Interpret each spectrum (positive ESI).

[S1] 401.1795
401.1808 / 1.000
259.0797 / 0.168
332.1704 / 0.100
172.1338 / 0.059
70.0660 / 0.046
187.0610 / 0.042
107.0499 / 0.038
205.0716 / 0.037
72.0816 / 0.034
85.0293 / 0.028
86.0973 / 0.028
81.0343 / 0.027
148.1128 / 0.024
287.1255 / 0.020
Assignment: Small ions: 172.1338 C9H18NO2+, 148.1128 C10H14N+, 107.0499 C7H7O+, 86.0973 C5H12N+, 85.0293 C4H5O2+, 81.0343 C5H5O+. Possible markers: 86.0973 (leucine or isoleucine immonium). Retention time: 391 s.

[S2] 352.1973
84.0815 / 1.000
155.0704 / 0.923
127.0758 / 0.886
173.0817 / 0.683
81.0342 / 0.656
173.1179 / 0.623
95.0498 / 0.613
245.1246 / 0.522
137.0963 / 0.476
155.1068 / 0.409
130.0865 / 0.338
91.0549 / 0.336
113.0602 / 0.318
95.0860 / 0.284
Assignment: Small ions: 173.1179 C9H17O3+, 173.0817 C8H13O4+, 130.0865 C6H12NO2+, 127.0758 C7H11O2+, 113.0602 C6H9O2+, 95.0860 C7H11+, 95.0498 C6H7O+, 91.0549 C7H7+, 84.0815 C5H10N+, 81.0342 C5H5O+. Possible markers: 91.0549 (benzyl or tropylium), 84.0815 (lysine or pipecolate immonium). Retention time: 391 s.

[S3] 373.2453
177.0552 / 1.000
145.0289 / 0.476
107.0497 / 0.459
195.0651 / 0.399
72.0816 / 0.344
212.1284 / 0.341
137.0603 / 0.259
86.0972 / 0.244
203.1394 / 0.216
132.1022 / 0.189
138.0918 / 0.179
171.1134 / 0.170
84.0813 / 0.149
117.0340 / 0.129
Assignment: Small ions: 171.1134 C8H15N2O2+, 138.0918 C8H12NO+, 137.0603 C8H9O2+, 132.1022 C6H14NO2+, 107.0497 C7H7O+, 86.0972 C5H12N+, 84.0813 C5H10N+, 72.0816 C4H10N+. Possible markers: 86.0972 (leucine or isoleucine immonium). Retention time: 391 s.

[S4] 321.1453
116.0712 / 1.000 (C5H10NO2+)
171.0444 / 0.827 (C11H7O2+)
88.0400 / 0.454 (C3H6NO2+)
70.0659 / 0.379 (C4H8N+)
136.0761 / 0.327 (C8H10NO+)
321.1434 / 0.305 (C16H21N2O5+ (precursor))
91.0549 / 0.281 (C7H7+)
145.0652 / 0.157 (C10H9O+)
161.0600 / 0.121 (C10H9O2+)
117.0695 / 0.108
285.1225 / 0.103
286.0716 / 0.093
303.1291 / 0.090
178.0869 / 0.084 (C10H12NO2+)
Assignment: Ion C16H21N2O5+, likely [M+H]+ of C16H20N2O5; structure open. Retention time: 391 s.

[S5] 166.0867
84.9605 / 1.000
166.0866 / 0.973 (C9H12NO2+ (precursor))
107.0862 / 0.688 (C8H11+ (CHNO2 lost))
107.0498 / 0.573 (C7H7O+ (C2H5NO lost))
93.0706 / 0.466 (C7H9+ (C2H3NO2 lost))
121.1018 / 0.399
149.0713 / 0.394
79.0551 / 0.380 (C6H7+ (C3H5NO2 lost))
121.0651 / 0.368 (C8H9O+ (CH3NO lost))
102.9709 / 0.359
120.9814 / 0.358
149.0968 / 0.345
121.0764 / 0.286
139.0761 / 0.269 (C8H11O2+ (HCN lost))
Assignment: Ion C9H12NO2+, likely [M+H]+ of C9H11NO2; structure open. Retention time: 392 s.

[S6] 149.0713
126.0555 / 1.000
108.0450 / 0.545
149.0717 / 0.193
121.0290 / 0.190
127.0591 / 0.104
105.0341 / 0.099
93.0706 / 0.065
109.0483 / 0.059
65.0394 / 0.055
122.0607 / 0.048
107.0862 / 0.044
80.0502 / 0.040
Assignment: Tentative composition C8H9N2O+. Retention time: 393 s.

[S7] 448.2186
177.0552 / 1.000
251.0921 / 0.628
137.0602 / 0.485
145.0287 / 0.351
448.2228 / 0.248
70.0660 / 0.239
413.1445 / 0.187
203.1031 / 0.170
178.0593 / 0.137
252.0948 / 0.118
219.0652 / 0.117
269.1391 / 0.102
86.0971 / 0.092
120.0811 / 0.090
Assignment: Small ions: 120.0811 C8H10N+, 86.0971 C5H12N+, 70.0660 C4H8N+. Possible markers: 70.0660 (proline immonium). Retention time: 394 s.

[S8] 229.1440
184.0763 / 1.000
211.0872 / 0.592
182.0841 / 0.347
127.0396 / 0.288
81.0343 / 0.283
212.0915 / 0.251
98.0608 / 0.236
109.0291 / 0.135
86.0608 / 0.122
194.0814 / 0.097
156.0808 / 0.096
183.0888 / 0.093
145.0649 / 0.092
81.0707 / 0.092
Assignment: Small ions: 127.0396 C6H7O3+, 81.0707 C6H9+, 81.0343 C5H5O+. Retention time: 394 s.

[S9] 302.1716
70.0660 / 1.000 (C4H8N+)
86.0972 / 0.260 (C5H12N+)
84.0816 / 0.210 (C5H10N+)
189.1238 / 0.190 (C8H17N2O3+)
143.1186 / 0.185 (C7H15N2O+)
107.0498 / 0.126 (C7H7O+)
257.1280 / 0.117 (C12H19NO5+•)
132.1026 / 0.105 (C6H14NO2+)
285.1239 / 0.104
188.0709 / 0.101 (C11H10NO2+)
137.0601 / 0.097 (C8H9O2+)
114.0555 / 0.083 (C5H8NO2+)
86.0606 / 0.081 (C4H8NO+)
130.0866 / 0.079 (C6H12NO2+)
Assignment: Ion C13H24N3O5+, likely [M+H]+ of C13H23N3O5; structure open. Retention time: 395 s.

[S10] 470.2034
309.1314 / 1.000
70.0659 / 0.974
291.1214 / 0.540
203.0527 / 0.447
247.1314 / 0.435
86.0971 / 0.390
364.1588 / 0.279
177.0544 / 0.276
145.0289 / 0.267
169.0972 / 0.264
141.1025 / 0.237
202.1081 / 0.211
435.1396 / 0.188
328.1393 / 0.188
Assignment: Tentative composition C22H32NO10+. Another ion of the same compound would help confirm this. Retention time: 395 s.

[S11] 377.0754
377.0757 / 1.000 (C15H18KN2O7+ (precursor))
107.0498 / 0.156 (C7H7O+)
137.0602 / 0.145 (C8H9O2+)
181.0860 / 0.037 (C10H13O3+)
171.0178 / 0.032 (C4H8KN2O3+)
138.0546 / 0.029
120.0810 / 0.028 (C8H10N+)
177.0549 / 0.028 (C10H9O3+)
108.0529 / 0.027
151.0757 / 0.027 (C9H11O2+)
295.1339 / 0.027
81.0340 / 0.026 (C5H5O+)
217.0854 / 0.024
187.0754 / 0.023 (C12H11O2+)
Assignment: Ion C15H18KN2O7+, likely [M+K]+ of C15H18N2O7; structure open. Another ion of the same compound would help confirm this. Retention time: 395 s.

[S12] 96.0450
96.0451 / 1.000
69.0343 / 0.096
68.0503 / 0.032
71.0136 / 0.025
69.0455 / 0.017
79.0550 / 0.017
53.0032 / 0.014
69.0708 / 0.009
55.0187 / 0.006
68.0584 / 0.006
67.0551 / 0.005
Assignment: Precursor loses HCN to 69.0343, CO to 68.0503. Retention time: 395 s.

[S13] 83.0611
83.0611 / 1.000 (C4H7N2+ (precursor))
56.0504 / 0.223 (C3H6N+ (HCN lost))
55.0552 / 0.167
67.0551 / 0.020
53.0031 / 0.018
55.0187 / 0.010
Assignment: Tentative composition C4H7N2+. Retention time: 396 s.
Candidates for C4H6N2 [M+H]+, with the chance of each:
Fomepizole, Cc1cn[nH]c1 0.09
4-methylimidazole, Cc1cnc[nH]1 0.07
1-Methylimidazole, Cn1ccnc1 0.05
2-Methylimidazole, Cc1ncc[nH]1 0.04
none of these 0.75

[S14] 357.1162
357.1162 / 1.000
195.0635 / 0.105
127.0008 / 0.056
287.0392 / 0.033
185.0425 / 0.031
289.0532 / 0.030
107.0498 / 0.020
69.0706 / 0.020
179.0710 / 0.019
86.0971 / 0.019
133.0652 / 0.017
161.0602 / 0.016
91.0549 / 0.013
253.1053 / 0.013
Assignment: Precursor loses C5H8 to 289.0532, C6H10O5 to 195.0635. Small ions: 133.0652 C9H9O+, 107.0498 C7H7O+, 91.0549 C7H7+, 86.0971 C5H12N+, 69.0706 C5H9+. Possible markers: 86.0971 (leucine or isoleucine immonium). Retention time: 396 s.

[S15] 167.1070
150.0914 / 1.000
167.1068 / 0.879 (C10H15O2+ (precursor))
149.0967 / 0.583 (C10H13O+ (H2O lost))
93.0706 / 0.576 (C7H9+ (C3H6O2 lost))
109.0655 / 0.532 (C7H9O+ (C3H6O lost))
84.9605 / 0.443
82.0659 / 0.433
87.0448 / 0.409 (C4H7O2+ (C6H8 lost))
126.0555 / 0.402
121.1018 / 0.391 (C9H13+ (CH2O2 lost))
107.0498 / 0.346 (C7H7O+ (C3H8O lost))
131.0861 / 0.273 (C10H11+ (2 H2O lost))
107.0862 / 0.264 (C8H11+ (C2H4O2 lost))
108.0448 / 0.229
Assignment: Ion formula C10H15O2+; adduct and structure open. Retention time: 396 s.

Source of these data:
Sample origin: Cyrtopodium glutiniferum
Mass spectrometer: Q Exactive Plus
Preparation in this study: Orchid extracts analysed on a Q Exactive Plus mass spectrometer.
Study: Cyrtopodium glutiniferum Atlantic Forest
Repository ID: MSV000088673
